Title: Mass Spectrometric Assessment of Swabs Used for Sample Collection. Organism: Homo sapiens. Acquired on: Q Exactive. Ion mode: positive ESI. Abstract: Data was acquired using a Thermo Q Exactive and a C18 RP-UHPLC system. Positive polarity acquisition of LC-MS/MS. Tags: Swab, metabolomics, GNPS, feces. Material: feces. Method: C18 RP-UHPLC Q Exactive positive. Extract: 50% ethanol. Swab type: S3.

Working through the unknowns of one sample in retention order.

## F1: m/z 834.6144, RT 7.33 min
57.0704 23.2 <C4H9+>
71.0859 23.0 <C5H11+>
73.0652 9.7 <C4H9O+>
85.1014 19.6 <C6H13+>
87.0443 16.6 <C4H7O2+>
89.0599 100.0 <C4H9O2+>
117.0912 7.3 <C6H13O2+>
131.0703 4.5 <C6H11O3+>
133.0862 51.3 <C6H13O3+>
177.1125 14.5 <C8H17O4+>
ID: Ion C41H88NO15+, likely [M+NH4]+ of C41H84O15; structure open. Likely class: Organooxygen compounds.
Candidates for C41H84O15 [M+NH4]+, with the chance of each: CCCCCCCCCCCCCOCCOCCOCCOCCOCCOCCOCCOCCOCCOCCOCCOCCOCCOCCO: 28% | CC(C)CCCCCCCCCCOCCOCCOCCOCCOCCOCCOCCOCCOCCOCCOCCOCCOCCOCCO: 6% | something else: 66%

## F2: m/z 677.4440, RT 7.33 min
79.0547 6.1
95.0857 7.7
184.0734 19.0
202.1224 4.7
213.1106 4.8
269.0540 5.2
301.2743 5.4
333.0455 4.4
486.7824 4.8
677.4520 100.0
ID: By mass alone: 95.0857 C7H11+, 79.0547 C6H7+.

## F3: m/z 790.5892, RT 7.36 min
57.0704 21.5 <C4H9+>
71.0859 24.6 <C5H11+>
73.0652 7.1 <C4H9O+>
85.1014 17.3 <C6H13+>
87.0442 14.7 <C4H7O2+>
89.0599 100.0 <C4H9O2+>
117.0911 7.7 <C6H13O2+>
133.0861 51.4 <C6H13O3+>
177.1124 14.0 <C8H17O4+>
ID: Ion C39H84NO14+, likely [M+NH4]+ of C39H80O14; structure open. Likely class: Organooxygen compounds.
Candidates for C39H80O14 [M+NH4]+, with the chance of each: CCCCCCCCCCCCCOCCOCCOCCOCCOCCOCCOCCOCCOCCOCCOCCOCCOCCO: 26% | CC(C)CCCCCCCCCCOCCOCCOCCOCCOCCOCCOCCOCCOCCOCCOCCOCCOCCO: 5% | something else: 69%

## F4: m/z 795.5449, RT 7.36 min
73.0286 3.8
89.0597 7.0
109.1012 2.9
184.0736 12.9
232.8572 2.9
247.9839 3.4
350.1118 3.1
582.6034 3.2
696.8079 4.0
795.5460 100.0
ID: By mass alone: 109.1012 C8H13+, 89.0597 C4H9O2+, 73.0286 C3H5O2+.

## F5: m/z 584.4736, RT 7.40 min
57.0704 35.8 <C4H9+>
71.0859 39.2 <C5H11+>
85.1013 31.4 <C6H13+>
87.0443 16.9 <C4H7O2+>
89.0598 100.0 <C4H9O2+>
97.1012 4.2 <C7H13+>
103.0391 30.9 <C4H7O3+>
117.0914 4.4 <C6H13O2+>
133.0862 51.7 <C6H13O3+>
177.1124 15.5 <C8H17O4+>
ID: [M+NH4]+ of C30H62O9; a weak lead is CCCCCCCCCCCCCCOCCOCCOCCOCCOCCOCCOCCOCCO or something close to it. Likely class: Organooxygen compounds.
Candidates for C30H62O9 [M+NH4]+, with the chance of each: CCCCCCCCCCCCCCOCCOCCOCCOCCOCCOCCOCCOCCO: 50% | something else: 50%

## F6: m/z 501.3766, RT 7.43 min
57.0705 2.5 <C4H9+>
71.0858 3.1 <C5H11+>
88.0714 2.2
89.0596 2.4
121.1013 2.7 <C9H13+>
231.0832 2.8 <C8H16NaO6+>
309.1670 10.7
443.3359 9.4
501.3786 100.0 <precursor>
ID: The ion is C26H54NaO7+. Likely class: Organooxygen compounds. Another ion of the same compound would help confirm this.

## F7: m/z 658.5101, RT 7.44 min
57.0704 22.5 <C4H9+>
71.0859 22.4 <C5H11+>
73.0652 5.1 <C4H9O+>
85.1014 15.7 <C6H13+>
87.0442 9.2 <C4H7O2+>
89.0599 100.0 <C4H9O2+>
117.0912 4.9 <C6H13O2+>
133.0861 53.3 <C6H13O3+>
177.1125 14.4 <C8H17O4+>
ID: [M+NH4]+ of C33H68O11; a weak lead is C13-Alcohol-10-ethoxylate, CCCCCCCCCCCCCOCCOCCOCCOCCOCCOCCOCCOCCOCCOCCO or something close to it. Likely class: Organooxygen compounds.
Candidates for C33H68O11 [M+NH4]+, with the chance of each: C13-Alcohol-10-ethoxylate, CCCCCCCCCCCCCOCCOCCOCCOCCOCCOCCOCCOCCOCCOCCO: 38% | CC(C)CCCCCCCCCCOCCOCCOCCOCCOCCOCCOCCOCCOCCOCCO: 4% | something else: 58%

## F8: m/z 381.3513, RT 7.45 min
57.0704 19.8 <C4H9+>
71.0860 17.7 <C5H11+>
81.0703 18.5 <C6H9+>
95.0857 17.0 <C7H11+>
105.0700 16.5 <C8H9+>
145.1013 29.8 <C11H13+>
147.1170 20.8 <C11H15+>
159.1171 31.8 <C12H15+>
199.1479 17.0 <C15H19+>
381.3537 100.0 <precursor>
ID: Ion formula probably C28H45+.

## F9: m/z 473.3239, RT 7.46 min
57.0705 4.1 <C4H9+>
83.0860 3.3 <C6H11+>
89.0603 2.8
95.0856 8.6 <C7H11+>
107.0856 23.0 <C8H11+>
121.1012 4.7 <C9H13+>
149.0968 3.5 <C10H13O+>
159.1183 2.8
167.1072 23.1 <C10H15O2+>
473.3254 100.0 <precursor>
ID: Ion formula probably C27H46NaO5+.

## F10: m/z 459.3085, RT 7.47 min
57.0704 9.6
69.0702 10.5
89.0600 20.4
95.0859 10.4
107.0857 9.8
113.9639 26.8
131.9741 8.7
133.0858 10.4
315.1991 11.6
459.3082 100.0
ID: By mass alone: 107.0857 C8H11+, 95.0859 C7H11+, 89.0600 C4H9O2+, 69.0702 C5H9+, 57.0704 C4H9+.

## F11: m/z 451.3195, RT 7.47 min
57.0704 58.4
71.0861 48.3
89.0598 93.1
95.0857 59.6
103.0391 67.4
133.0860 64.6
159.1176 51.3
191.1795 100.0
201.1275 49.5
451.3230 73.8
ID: By mass alone: 159.1176 C12H15+, 133.0860 C6H13O3+, 103.0391 C4H7O3+, 95.0857 C7H11+, 89.0598 C4H9O2+, 71.0861 C5H11+, 57.0704 C4H9+. Tentative formulas, best first: C23H48O6P+ (score 0.11, explains 95%). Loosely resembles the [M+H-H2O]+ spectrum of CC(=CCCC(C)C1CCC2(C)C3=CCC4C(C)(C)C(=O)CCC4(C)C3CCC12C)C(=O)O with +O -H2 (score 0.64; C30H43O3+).

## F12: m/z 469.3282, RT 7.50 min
57.0705 17.1 <C4H9+>
71.0859 18.9 <C5H11+>
81.0702 9.8 <C6H9+>
83.0857 11.5 <C6H11+>
89.0599 31.1
95.0856 25.1 <C7H11+>
121.1014 18.0 <C9H13+>
189.1638 9.7 <C14H21+>
217.1592 100.0 <C15H21O+>
469.3308 71.4 <precursor>
ID: Ion formula probably C28H46NaO4+. Another ion of the same compound would help confirm this.

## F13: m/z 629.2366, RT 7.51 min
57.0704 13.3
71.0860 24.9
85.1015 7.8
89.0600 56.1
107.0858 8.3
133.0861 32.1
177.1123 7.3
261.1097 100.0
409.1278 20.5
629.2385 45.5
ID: By mass alone: 133.0861 C6H13O3+, 107.0858 C8H11+, 89.0600 C4H9O2+, 85.1015 C6H13+, 71.0860 C5H11+, 57.0704 C4H9+.

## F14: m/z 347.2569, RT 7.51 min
57.0704 17.4 <C4H9+>
61.0555 2.7
69.0702 3.1 <C5H9+>
71.0859 12.8 <C5H11+>
80.1050 2.8
85.1015 7.0 <C6H13+>
89.0600 14.6
114.1324 3.4
347.2572 100.0 <precursor>
ID: Ion formula probably C20H36NaO3+. Another ion of the same compound would help confirm this.

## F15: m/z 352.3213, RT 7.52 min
57.0704 22.8 <C4H9+>
67.0547 52.3 <C5H7+>
69.0703 19.7 <C5H9+>
71.0859 21.5 <C5H11+>
81.0702 100.0 <C6H9+>
83.0857 22.2 <C6H11+>
95.0857 97.0 <C7H11+>
109.1014 56.4 <C8H13+>
123.1170 33.0 <C9H15+>
335.2949 75.0 <C22H39O2+ (NH3 lost)>
ID: Tentatively the lipid FA 22:3 (C22H38O2, [M+NH4]+).

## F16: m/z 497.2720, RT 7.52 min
57.0704 14.7 <C4H9+>
71.0859 15.5 <C5H11+>
85.1015 9.4 <C6H13+>
87.0442 8.2 <C4H7O2+>
89.0598 38.6 <C4H9O2+>
97.1011 8.2 <C7H13+>
103.0391 31.1 <C4H7O3+>
133.0862 17.6 <C6H13O3+>
155.0105 16.6
497.2717 100.0 <precursor>
ID: Ion C24H42NaO9+, likely [M+Na]+ of C24H42O9; structure open. A better scan would help confirm this.

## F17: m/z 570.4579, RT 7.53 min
57.0704 25.2 <C4H9+>
71.0860 25.6 <C5H11+>
73.0652 5.3 <C4H9O+>
85.1013 15.3 <C6H13+>
87.0442 6.3 <C4H7O2+>
89.0599 100.0 <C4H9O2+>
133.0862 59.7 <C6H13O3+>
177.1123 18.0 <C8H17O4+>
371.2277 6.3 <C16H35O9+>
ID: [M+NH4]+ of C29H60O9; a weak lead is CCCCCCCCCCCCCOCCOCCOCCOCCOCCOCCOCCOCCO or something close to it.
Candidates for C29H60O9 [M+NH4]+, with the chance of each: CCCCCCCCCCCCCOCCOCCOCCOCCOCCOCCOCCOCCO: 41% | CC(C)CCCCCCCCCCOCCOCCOCCOCCOCCOCCOCCOCCO: 10% | something else: 49%

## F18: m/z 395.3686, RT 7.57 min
57.0704 25.0 <C4H9+>
71.0859 28.5 <C5H11+>
81.0702 45.0 <C6H9+>
89.0599 43.8
95.0857 30.0 <C7H11+>
133.1013 35.0 <C10H13+>
145.1015 55.7 <C11H13+>
147.1170 34.2 <C11H15+>
159.1172 50.7 <C12H15+>
395.3685 100.0 <precursor>
ID: Ion formula probably C29H47+.

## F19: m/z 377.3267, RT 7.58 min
57.0705 19.7 <C4H9+>
71.0859 19.3 <C5H11+>
85.1014 11.7 <C6H13+>
89.0599 100.0
107.0704 8.8 <C4H11O3+>
133.0862 40.9
151.0968 6.0 <C6H15O4+>
177.1125 6.4
195.1231 27.7 <C8H19O5+>
ID: [M+H]+ of C21H44O5; a weak lead is 2-[2-[2-(2-tridecoxyethoxy)ethoxy]ethoxy]ethanol, CCCCCCCCCCCCCOCCOCCOCCOCCO or something close to it. Likely class: Organooxygen compounds.
Candidates for C21H44O5 [M+H]+, with the chance of each: 2-[2-[2-(2-tridecoxyethoxy)ethoxy]ethoxy]ethanol, CCCCCCCCCCCCCOCCOCCOCCOCCO: 58% | something else: 42%

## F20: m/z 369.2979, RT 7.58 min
57.0704 4.3 <C4H9+>
67.0549 3.0 <C5H7+>
71.0858 3.2 <C5H11+>
81.0703 9.4 <C6H9+>
93.0703 2.6 <C7H9+>
95.0857 12.4 <C7H11+>
97.1012 3.9 <C7H13+>
135.1164 4.3 <C10H15+>
149.1328 3.2 <C11H17+>
369.2988 100.0 <precursor>
ID: Ion formula probably C22H41O4+. A better scan would help confirm this.

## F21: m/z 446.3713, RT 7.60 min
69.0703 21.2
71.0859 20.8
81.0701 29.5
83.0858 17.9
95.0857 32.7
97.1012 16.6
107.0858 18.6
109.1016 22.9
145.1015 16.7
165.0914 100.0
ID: Ion formula probably C29H49O3+. The selected precursor is its M+1 isotope peak.

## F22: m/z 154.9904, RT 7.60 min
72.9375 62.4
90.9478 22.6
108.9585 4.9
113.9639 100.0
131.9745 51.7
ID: Reads as inorganic or metal-containing ion.

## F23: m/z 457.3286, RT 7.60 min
57.0703 64.0 <C4H9+>
69.0704 62.7 <C5H9+>
71.0858 66.5 <C5H11+>
81.0703 73.3 <C6H9+>
95.0857 100.0 <C7H11+>
107.0858 36.6 <C8H11+>
109.1012 95.8 <C8H13+>
121.1014 78.3 <C9H13+>
135.0443 38.4 <C8H7O2+>
411.3271 80.7 <C28H43O2+ (CH2O2 lost)>
ID: Ion formula probably C29H45O4+. A better scan would help confirm this.

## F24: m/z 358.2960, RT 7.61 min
76.0397 100.0 <C2H6NO2+>
81.0702 7.3 <C6H9+>
95.0856 5.3 <C7H11+>
109.1017 5.5 <C8H13+>
ID: Ion formula probably C20H40NO4+.

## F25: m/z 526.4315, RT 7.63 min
57.0705 27.5 <C4H9+>
71.0859 29.5 <C5H11+>
81.0701 6.5 <C6H9+>
85.1014 17.5 <C6H13+>
89.0599 100.0
95.0856 7.0 <C7H11+>
97.1013 12.8 <C7H13+>
133.0862 59.4
177.1127 17.2
327.2031 21.7 <C14H31O8+>
ID: [M+NH4]+ of C27H56O8; a weak lead is CCCCCCCCCCCCCOCCOCCOCCOCCOCCOCCOCCO or something close to it. Likely class: Organooxygen compounds.
Candidates for C27H56O8 [M+NH4]+, with the chance of each: CCCCCCCCCCCCCOCCOCCOCCOCCOCCOCCOCCO: 69% | CC(C)CCCCCCCCCCOCCOCCOCCOCCOCCOCCOCCO: 4% | something else: 27%

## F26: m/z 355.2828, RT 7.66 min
57.0704 3.2 <C4H9+>
71.0495 17.9 <C4H7O+>
83.0859 3.0 <C6H11+>
107.0857 5.0 <C8H11+>
125.0961 14.1 <C8H13O+>
151.0758 14.2 <C9H11O2+>
179.0706 11.9
197.0817 9.6
225.0763 19.7
355.2832 100.0 <precursor>
ID: Ion formula probably C21H39O4+. A better scan would help confirm this.

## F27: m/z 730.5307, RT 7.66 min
57.0705 36.1 <C4H9+>
71.0859 30.8 <C5H11+>
73.0288 100.0 <C3H5O2+>
73.0652 8.7 <C4H9O+>
83.0855 5.8 <C6H11+>
85.1016 20.3 <C6H13+>
87.0443 9.7 <C4H7O2+>
89.0599 51.0 <C4H9O2+>
97.0655 8.0 <C6H9O+>
133.0862 39.3 <C6H13O3+>
ID: Ion formula probably C36H76NO13+. The call may need more than this one scan.

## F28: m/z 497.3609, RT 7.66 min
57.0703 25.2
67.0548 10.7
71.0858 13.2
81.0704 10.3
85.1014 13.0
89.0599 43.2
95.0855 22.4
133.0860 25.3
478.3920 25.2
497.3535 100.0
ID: By mass alone: 133.0860 C6H13O3+, 95.0855 C7H11+, 89.0599 C4H9O2+, 85.1014 C6H13+, 81.0704 C6H9+, 71.0858 C5H11+, 67.0548 C5H7+, 57.0703 C4H9+.

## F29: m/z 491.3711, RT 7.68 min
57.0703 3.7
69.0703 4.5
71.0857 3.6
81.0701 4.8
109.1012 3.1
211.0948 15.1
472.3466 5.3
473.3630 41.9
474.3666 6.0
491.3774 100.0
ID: Tentative formulas, best first: C28H52NaO5+ (score 0.60, explains 80%). If right, neutral C28H52O5, [M+Na]+. Under C28H52NaO5+: assigned ions: 473.3630 C28H50NaO4+, 211.0948 C9H16NaO4+, 109.1012 C8H13+, 81.0701 C6H9+, 71.0857 C5H11+, 69.0703 C5H9+, 57.0703 C4H9+.

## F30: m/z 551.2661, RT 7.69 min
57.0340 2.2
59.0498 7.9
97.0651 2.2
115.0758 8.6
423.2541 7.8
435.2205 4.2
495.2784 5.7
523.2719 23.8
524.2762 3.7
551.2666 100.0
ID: Precursor loses CO to 523.2719. By mass alone: 115.0758 C6H11O2+, 97.0651 C6H9O+, 59.0498 C3H7O+, 57.0340 C3H5O+.
